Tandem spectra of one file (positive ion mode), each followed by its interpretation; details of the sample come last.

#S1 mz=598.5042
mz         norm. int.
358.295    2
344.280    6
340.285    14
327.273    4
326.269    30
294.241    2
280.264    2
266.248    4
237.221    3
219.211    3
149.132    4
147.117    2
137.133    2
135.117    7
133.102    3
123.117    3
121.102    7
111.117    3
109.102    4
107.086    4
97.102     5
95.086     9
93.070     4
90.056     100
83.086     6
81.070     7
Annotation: Ion C35H68NO6+, likely [M+H]+ of C35H67NO6; structure open. Likely class: Carboxylic acids and derivatives. tR 12.4 min.
Annotated peaks: 81.070 C6H9+; 83.086 C6H11+; 90.056 C3H8NO2+; 93.070 C7H9+; 95.086 C7H11+; 97.102 C7H13+; 109.102 C8H13+; 135.117 C10H15+; 266.248 C17H32NO+; 326.269 C19H36NO3+; 340.285 C20H38NO3+; 344.280 C19H38NO4+

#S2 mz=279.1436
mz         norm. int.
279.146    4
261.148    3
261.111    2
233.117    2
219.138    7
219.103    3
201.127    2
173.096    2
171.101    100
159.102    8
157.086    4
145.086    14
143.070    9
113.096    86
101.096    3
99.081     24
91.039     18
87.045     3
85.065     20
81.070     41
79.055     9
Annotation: Ion C12H23O7+, likely [M+H]+ of C12H22O7; structure open. tR 6.0 min.
Annotated peaks: 79.055 C6H7+; 81.070 C6H9+; 85.065 C5H9O+; 91.039 C3H7O3+; 99.081 C6H11O+; 113.096 C7H13O+; 143.070 C7H11O3+; 157.086 C8H13O3+; 159.102 C8H15O3+; 171.101 C9H15O3+; 279.146 C12H23O7+ precursor

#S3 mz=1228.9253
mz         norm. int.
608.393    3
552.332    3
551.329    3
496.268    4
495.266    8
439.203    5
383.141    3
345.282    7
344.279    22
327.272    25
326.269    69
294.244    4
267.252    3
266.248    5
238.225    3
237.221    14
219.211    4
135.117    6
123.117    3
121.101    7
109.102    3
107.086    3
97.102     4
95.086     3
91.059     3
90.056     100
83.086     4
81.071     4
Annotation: Small ions: 135.117 C10H15+. tR 12.3 min.

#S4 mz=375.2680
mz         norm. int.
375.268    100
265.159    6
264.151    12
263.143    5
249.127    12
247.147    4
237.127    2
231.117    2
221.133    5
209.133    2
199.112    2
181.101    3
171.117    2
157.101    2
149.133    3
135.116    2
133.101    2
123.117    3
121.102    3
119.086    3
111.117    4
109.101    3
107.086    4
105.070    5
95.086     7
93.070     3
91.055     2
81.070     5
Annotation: Best ion formula, uncertain: C27H35O+. This scan alone may not settle the call. tR 12.0 min.
Annotated peaks: 81.070 C6H9+; 91.055 C7H7+; 93.070 C7H9+; 95.086 C7H11+; 105.070 C8H9+; 107.086 C8H11+; 109.101 C8H13+; 111.117 C8H15+; 119.086 C9H11+; 123.117 C9H15+; 135.116 C10H15+; 149.133 C11H17+; 157.101 C12H13+; 171.117 C13H15+; 181.101 C14H13+; 199.112 C14H15O+; 209.133 C16H17+; 221.133 C17H17+; 231.117 C18H15+; 237.127 C17H17O+; 247.147 C19H19+; 249.127 C18H17O+; 263.143 C19H19O+; 264.151 C19H20O+•; 265.159 C19H21O+; 375.268 C27H35O+ precursor

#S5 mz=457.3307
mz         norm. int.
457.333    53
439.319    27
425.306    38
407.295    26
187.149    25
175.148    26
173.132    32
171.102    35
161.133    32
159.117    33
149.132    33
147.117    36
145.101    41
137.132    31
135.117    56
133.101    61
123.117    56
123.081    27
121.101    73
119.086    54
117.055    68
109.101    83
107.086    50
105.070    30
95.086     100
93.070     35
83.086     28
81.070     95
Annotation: The ion is C29H45O4+. This scan alone may not settle the call. tR 11.5 min.
Annotated peaks: 81.070 C6H9+; 83.086 C6H11+; 93.070 C7H9+; 95.086 C7H11+; 105.070 C8H9+; 107.086 C8H11+; 109.101 C8H13+; 117.055 C5H9O3+; 119.086 C9H11+; 123.081 C8H11O+; 123.117 C9H15+; 135.117 C10H15+; 137.132 C10H17+; 147.117 C11H15+; 149.132 C11H17+; 159.117 C12H15+; 161.133 C12H17+; 171.102 C9H15O3+; 173.132 C13H17+; 175.148 C13H19+; 187.149 C14H19+; 407.295 C28H39O2+ (loss of CH6O2); 425.306 C28H41O3+ (loss of CH4O); 457.333 C29H45O4+ precursor

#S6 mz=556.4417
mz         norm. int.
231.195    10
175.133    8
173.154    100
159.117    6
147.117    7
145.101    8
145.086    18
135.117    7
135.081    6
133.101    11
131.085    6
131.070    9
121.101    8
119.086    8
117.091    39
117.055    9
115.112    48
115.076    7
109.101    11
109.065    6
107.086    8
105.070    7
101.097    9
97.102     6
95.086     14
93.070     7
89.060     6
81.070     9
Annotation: Ion C28H62NO9+, likely [M+NH4]+ of C28H58O9; structure open. Likely class: Organooxygen compounds. This scan alone may not settle the call. tR 10.5 min.
Annotated peaks: 81.070 C6H9+; 89.060 C4H9O2+; 93.070 C7H9+; 95.086 C7H11+; 97.102 C7H13+; 101.097 C6H13O+; 105.070 C8H9+; 107.086 C8H11+; 109.065 C7H9O+; 109.101 C8H13+; 115.076 C6H11O2+; 115.112 C7H15O+; 117.055 C5H9O3+; 117.091 C6H13O2+; 119.086 C9H11+; 131.070 C6H11O3+; 131.085 C10H11+; 135.117 C10H15+; 147.117 C11H15+; 159.117 C12H15+; 173.154 C10H21O2+; 175.133 C9H19O3+; 231.195 C13H27O3+
Chance of each structure for C28H58O9 [M+NH4]+: CCCCOCC(C)OCC(C)OCC(C)OCC(C)OCC(C)OCC(C)OCC(C)OCC(C)O 0.24; CCCCOC(C)COC(C)COC(C)COC(C)COC(C)COC(C)COC(C)COC(C)CO 0.06; something else 0.70

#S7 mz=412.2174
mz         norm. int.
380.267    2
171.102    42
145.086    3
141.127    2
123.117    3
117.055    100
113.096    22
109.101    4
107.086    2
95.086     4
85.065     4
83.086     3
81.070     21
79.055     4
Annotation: Ion C17H34NO10+, likely [M+NH4]+ of C17H30O10; structure open. tR 11.5 min.
Annotated peaks: 79.055 C6H7+; 81.070 C6H9+; 85.065 C5H9O+; 95.086 C7H11+; 113.096 C7H13O+; 117.055 C5H9O3+; 171.102 C9H15O3+

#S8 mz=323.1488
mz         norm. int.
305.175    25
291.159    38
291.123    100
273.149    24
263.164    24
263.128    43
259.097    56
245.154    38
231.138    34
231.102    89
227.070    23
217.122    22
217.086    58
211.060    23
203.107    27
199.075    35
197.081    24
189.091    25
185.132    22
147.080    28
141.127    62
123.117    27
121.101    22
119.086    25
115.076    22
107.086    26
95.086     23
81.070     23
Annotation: Ion C17H23O6+, likely [M+H]+ of C17H22O6; structure open. tR 9.4 min.
Annotated peaks: 81.070 C6H9+; 95.086 C7H11+; 107.086 C8H11+; 115.076 C6H11O2+; 119.086 C9H11+; 123.117 C9H15+; 141.127 C9H17O+; 147.080 C10H11O+; 185.132 C14H17+; 189.091 C12H13O2+; 197.081 C10H13O4+; 203.107 C13H15O2+; 211.060 C10H11O5+; 217.086 C13H13O3+; 217.122 C14H17O2+; 227.070 C14H11O3+ (loss of C3H12O3); 231.102 C14H15O3+ (loss of C3H8O3); 231.138 C15H19O2+ (loss of C2H4O4); 245.154 C16H21O2+ (loss of CH2O4); 259.097 C15H15O4+ (loss of C2H8O2); 263.128 C15H19O4+ (loss of C2H4O2); 291.123 C16H19O5+ (loss of CH4O)

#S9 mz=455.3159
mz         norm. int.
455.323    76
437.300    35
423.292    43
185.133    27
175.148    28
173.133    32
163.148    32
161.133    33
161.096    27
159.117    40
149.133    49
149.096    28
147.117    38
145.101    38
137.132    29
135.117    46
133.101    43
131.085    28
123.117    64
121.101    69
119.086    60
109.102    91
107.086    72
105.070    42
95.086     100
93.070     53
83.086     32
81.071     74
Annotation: Small ions: 173.133 C13H17+, 163.148 C12H19+, 161.133 C12H17+, 159.117 C12H15+, 149.133 C11H17+, 149.096 C10H13O+, 147.117 C11H15+, 137.132 C10H17+, 135.117 C10H15+, 131.085 C10H11+, 123.117 C9H15+, 119.086 C9H11+, 109.102 C8H13+, 107.086 C8H11+, 105.070 C8H9+, 95.086 C7H11+, 93.070 C7H9+. tR 11.2 min.

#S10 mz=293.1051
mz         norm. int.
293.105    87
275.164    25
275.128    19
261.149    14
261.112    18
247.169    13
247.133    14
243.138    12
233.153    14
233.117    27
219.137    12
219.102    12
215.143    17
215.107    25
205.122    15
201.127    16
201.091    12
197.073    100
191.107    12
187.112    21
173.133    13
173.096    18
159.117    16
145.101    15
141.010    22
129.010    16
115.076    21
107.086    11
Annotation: Likely Climbazole, CC(C)(C)C(=O)C(Oc1ccc(Cl)cc1)n1ccnc1 or a close isomer (C15H17ClN2O2, [M+H]+). This scan alone may not settle the call. tR 7.4 min.
Annotated peaks: 107.086 C8H11+; 115.076 C6H11O2+; 129.010 C6H6ClO+; 141.010 C7H6ClO+; 159.117 C12H15+; 173.096 C12H13O+; 173.133 C13H17+; 187.112 C13H15O+; 191.107 C12H15O2+; 197.073 C11H14ClO+ (loss of C4H4N2O); 201.091 C13H13O2+ (loss of C2H5ClN2); 201.127 C14H17O+ (loss of CHClN2O); 205.122 C13H17O2+ (loss of C2HClN2); 215.107 C14H15O2+ (loss of CH3ClN2); 293.105 C15H18ClN2O2+ precursor
Chance of each structure for C15H17ClN2O2 [M+H]+: Climbazole, CC(C)(C)C(=O)C(Oc1ccc(Cl)cc1)n1ccnc1 0.36; something else 0.64

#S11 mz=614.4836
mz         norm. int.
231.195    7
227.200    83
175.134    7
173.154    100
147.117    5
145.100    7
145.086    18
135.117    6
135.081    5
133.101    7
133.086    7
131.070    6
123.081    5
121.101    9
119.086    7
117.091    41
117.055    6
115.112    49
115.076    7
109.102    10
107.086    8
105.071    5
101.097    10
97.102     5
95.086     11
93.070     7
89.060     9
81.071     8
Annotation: Ion C31H68NO10+, likely [M+NH4]+ of C31H64O10; structure open. Likely class: Organooxygen compounds. tR 10.7 min.
Annotated peaks: 81.071 C6H9+; 89.060 C4H9O2+; 93.070 C7H9+; 95.086 C7H11+; 97.102 C7H13+; 101.097 C6H13O+; 105.071 C8H9+; 107.086 C8H11+; 109.102 C8H13+; 115.076 C6H11O2+; 115.112 C7H15O+; 117.055 C5H9O3+; 117.091 C6H13O2+; 119.086 C9H11+; 123.081 C8H11O+; 131.070 C6H11O3+; 135.117 C10H15+; 147.117 C11H15+; 173.154 C10H21O2+; 175.134 C9H19O3+; 227.200 C14H27O2+; 231.195 C13H27O3+
Chance of each structure for C31H64O10 [M+NH4]+: CCCCOCC(C)OCC(C)OCC(C)OCC(C)OCC(C)OCC(C)OCC(C)OCC(C)OCC(C)O 0.43; CCCCOC(C)COC(C)COC(C)COC(C)COC(C)COC(C)COC(C)COC(C)COC(C)CO 0.14; something else 0.43

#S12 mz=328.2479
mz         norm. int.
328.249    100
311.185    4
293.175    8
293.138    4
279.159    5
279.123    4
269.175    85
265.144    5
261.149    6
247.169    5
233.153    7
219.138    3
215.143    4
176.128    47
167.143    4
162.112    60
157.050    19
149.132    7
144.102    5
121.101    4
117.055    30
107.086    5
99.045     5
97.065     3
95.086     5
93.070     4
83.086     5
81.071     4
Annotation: Ion C18H34NO4+, likely [M]+ of C18H34NO4; structure open. tR 8.3 min.
Annotated peaks: 81.071 C6H9+; 83.086 C6H11+; 93.070 C7H9+; 95.086 C7H11+; 99.045 C5H7O2+; 107.086 C8H11+; 117.055 C5H9O3+; 144.102 C7H14NO2+; 149.132 C11H17+; 157.050 C7H9O4+; 162.112 C7H16NO3+; 167.143 C11H19O+; 176.128 C8H18NO3+; 215.143 C15H19O+; 233.153 C15H21O2+ (loss of C3H13NO2); 247.169 C16H23O2+ (loss of C2H11NO2); 269.175 C15H25O4+ (loss of C3H9N); 328.249 C18H34NO4+ precursor

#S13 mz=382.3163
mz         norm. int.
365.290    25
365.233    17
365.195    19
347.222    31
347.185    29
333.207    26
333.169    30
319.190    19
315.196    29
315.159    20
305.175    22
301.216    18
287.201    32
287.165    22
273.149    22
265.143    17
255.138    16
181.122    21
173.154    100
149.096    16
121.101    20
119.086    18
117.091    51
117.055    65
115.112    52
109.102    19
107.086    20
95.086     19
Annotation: Ion C19H44NO6+, likely [M+NH4]+ of C19H40O6; structure open. Likely class: Organooxygen compounds. tR 9.8 min.
Annotated peaks: 95.086 C7H11+; 107.086 C8H11+; 109.102 C8H13+; 115.112 C7H15O+; 117.055 C5H9O3+; 117.091 C6H13O2+; 119.086 C9H11+; 149.096 C10H13O+; 173.154 C10H21O2+; 181.122 C11H17O2+; 365.290 C19H41O6+ (loss of NH3)

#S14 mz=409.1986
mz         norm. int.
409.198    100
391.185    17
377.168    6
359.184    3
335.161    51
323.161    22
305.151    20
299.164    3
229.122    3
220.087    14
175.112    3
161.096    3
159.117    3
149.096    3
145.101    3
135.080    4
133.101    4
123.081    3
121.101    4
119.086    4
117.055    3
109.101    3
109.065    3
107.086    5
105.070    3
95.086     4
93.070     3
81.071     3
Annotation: Best ion formula, uncertain: C23H30NaO5+. Another ion of the same compound would help confirm this. tR 8.8 min.
Annotated peaks: 81.071 C6H9+; 93.070 C7H9+; 95.086 C7H11+; 105.070 C8H9+; 107.086 C8H11+; 109.065 C7H9O+; 109.101 C8H13+; 117.055 C5H9O3+; 119.086 C9H11+; 123.081 C8H11O+; 149.096 C10H13O+; 159.117 C12H15+; 161.096 C11H13O+; 175.112 C12H15O+; 220.087 C14H13NaO+•; 229.122 C15H17O2+; 299.164 C19H23O3+; 305.151 C19H22NaO2+; 323.161 C19H24NaO3+ (loss of C4H6O2); 335.161 C20H24NaO3+ (loss of C3H6O2); 359.184 C19H28NaO5+ (loss of C4H2); 409.198 C23H30NaO5+ precursor

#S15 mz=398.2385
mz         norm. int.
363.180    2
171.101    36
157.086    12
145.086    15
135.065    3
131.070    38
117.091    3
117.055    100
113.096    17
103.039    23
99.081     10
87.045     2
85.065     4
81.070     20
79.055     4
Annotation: Ion C17H36NO9+, likely [M+NH4]+ of C17H32O9; structure open. tR 6.8 min.
Annotated peaks: 81.070 C6H9+; 99.081 C6H11O+; 103.039 C4H7O3+; 113.096 C7H13O+; 117.055 C5H9O3+; 131.070 C6H11O3+; 157.086 C8H13O3+; 171.101 C9H15O3+

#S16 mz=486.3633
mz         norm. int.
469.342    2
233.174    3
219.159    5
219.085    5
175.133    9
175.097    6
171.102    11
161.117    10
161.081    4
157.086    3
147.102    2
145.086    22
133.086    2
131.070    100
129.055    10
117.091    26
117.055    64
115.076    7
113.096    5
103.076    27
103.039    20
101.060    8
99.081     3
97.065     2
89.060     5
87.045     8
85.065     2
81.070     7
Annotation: Ion C23H52NO9+, likely [M+NH4]+ of C23H48O9; structure open. tR 7.0 min.
Annotated peaks: 81.070 C6H9+; 87.045 C4H7O2+; 89.060 C4H9O2+; 101.060 C5H9O2+; 103.039 C4H7O3+; 103.076 C5H11O2+; 113.096 C7H13O+; 115.076 C6H11O2+; 117.055 C5H9O3+; 117.091 C6H13O2+; 129.055 C6H9O3+; 131.070 C6H11O3+; 161.081 C7H13O4+; 161.117 C8H17O3+; 171.102 C9H15O3+; 175.097 C8H15O4+; 175.133 C9H19O3+; 219.159 C11H23O4+

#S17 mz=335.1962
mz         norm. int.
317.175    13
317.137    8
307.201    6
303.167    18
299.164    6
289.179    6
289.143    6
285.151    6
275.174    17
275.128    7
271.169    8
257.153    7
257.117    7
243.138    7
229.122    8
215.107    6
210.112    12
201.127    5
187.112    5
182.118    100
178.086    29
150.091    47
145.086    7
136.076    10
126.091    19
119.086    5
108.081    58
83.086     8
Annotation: Best ion formula, uncertain: C18H27N2O4+. tR 7.1 min.
Annotated peaks: 83.086 C6H11+; 108.081 C7H10N+; 119.086 C9H11+; 126.091 C7H12NO+; 136.076 C8H10NO+; 150.091 C9H12NO+; 178.086 C10H12NO2+; 182.118 C10H16NO2+; 187.112 C13H15O+; 201.127 C14H17O+; 210.112 C11H16NO3+; 215.107 C14H15O2+; 229.122 C15H17O2+; 243.138 C16H19O2+ (loss of C2H8N2O2); 257.117 C16H17O3+ (loss of C2H10N2O); 257.153 C17H21O2+ (loss of CH6N2O2); 275.128 C16H19O4+ (loss of C2H8N2); 289.143 C17H21O4+ (loss of CH6N2); 307.201 C17H27N2O3+ (loss of CO)

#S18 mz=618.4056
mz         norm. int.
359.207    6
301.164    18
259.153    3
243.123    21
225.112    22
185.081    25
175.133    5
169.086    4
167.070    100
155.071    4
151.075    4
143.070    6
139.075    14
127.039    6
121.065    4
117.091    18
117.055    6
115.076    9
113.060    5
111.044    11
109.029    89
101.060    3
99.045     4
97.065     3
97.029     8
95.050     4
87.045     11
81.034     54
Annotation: Small ions: 143.070 C7H11O3+, 139.075 C8H11O2+, 127.039 C6H7O3+, 117.091 C6H13O2+, 117.055 C5H9O3+, 115.076 C6H11O2+, 113.060 C6H9O2+, 111.044 C6H7O2+, 109.029 C6H5O2+, 97.029 C5H5O2+. tR 6.0 min.

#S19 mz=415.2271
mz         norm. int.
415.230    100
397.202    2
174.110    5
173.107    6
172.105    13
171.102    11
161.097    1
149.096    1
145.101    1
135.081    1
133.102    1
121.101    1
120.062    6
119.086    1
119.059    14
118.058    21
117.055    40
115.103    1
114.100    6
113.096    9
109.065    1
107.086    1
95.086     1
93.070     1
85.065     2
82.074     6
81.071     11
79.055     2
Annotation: Small ions: 171.102 C9H15O3+, 117.055 C5H9O3+, 113.096 C7H13O+. tR 8.1 min.

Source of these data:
Source given for the study: environmental samples
Instrument: Q Exactive
Preparation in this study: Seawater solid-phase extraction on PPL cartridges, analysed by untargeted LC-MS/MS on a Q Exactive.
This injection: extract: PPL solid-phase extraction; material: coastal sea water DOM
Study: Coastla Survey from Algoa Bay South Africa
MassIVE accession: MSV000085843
